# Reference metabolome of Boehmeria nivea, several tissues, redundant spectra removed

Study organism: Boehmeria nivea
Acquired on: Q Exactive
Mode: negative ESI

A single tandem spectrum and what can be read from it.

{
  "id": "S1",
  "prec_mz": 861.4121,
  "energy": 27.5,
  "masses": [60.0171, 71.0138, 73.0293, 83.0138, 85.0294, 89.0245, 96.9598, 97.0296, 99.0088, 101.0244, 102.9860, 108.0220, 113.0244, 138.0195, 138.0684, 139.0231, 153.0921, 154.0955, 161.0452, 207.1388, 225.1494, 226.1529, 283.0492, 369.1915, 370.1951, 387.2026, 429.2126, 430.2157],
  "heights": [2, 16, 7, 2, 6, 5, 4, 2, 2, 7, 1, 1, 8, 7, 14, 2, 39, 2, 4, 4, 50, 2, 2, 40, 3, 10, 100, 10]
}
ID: Low-mass fragments fit 113.0244 C5H5O3-, 101.0244 C4H5O3-, 89.0245 C3H5O3-, 85.0294 C4H5O2-, 73.0293 C3H5O2-, 71.0138 C3H3O2-.
